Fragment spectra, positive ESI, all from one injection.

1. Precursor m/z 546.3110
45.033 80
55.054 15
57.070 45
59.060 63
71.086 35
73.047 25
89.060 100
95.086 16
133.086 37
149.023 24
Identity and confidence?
Small ions: 133.086 C6H13O3+, 95.086 C7H11+, 89.060 C4H9O2+, 71.086 C5H11+, 59.060 C2H7N2+, 57.070 C4H9+, 55.054 C4H7+, 45.033 C2H5O+. Formula: undetermined. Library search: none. Elutes at 14.1 min.

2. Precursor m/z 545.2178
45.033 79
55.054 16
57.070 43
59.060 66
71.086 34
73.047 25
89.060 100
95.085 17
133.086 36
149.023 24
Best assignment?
Ion formula probably C23H38NaO13+. The call may need more than this one scan. Estimated probability 0.68. Elutes at 14.1 min.
Peaks: 45.033 C2H5O+ | 55.054 C4H7+ | 57.070 C4H9+ | 71.086 C5H11+ | 89.060 C4H9O2+ | 95.085 C7H11+ | 133.086 C6H13O3+ | 149.023 C8H5O3+

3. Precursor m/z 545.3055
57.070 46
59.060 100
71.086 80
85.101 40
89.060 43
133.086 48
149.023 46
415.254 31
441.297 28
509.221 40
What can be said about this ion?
Small ions: 133.086 C6H13O3+, 89.060 C4H9O2+, 85.101 C6H13+, 71.086 C5H11+, 59.060 C2H7N2+, 57.070 C4H9+. Candidate ion formulas, none certain: C26H45N2O10+, score 0.08. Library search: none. Elutes at 14.1 min.

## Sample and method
Source given for the study: Water
Preparation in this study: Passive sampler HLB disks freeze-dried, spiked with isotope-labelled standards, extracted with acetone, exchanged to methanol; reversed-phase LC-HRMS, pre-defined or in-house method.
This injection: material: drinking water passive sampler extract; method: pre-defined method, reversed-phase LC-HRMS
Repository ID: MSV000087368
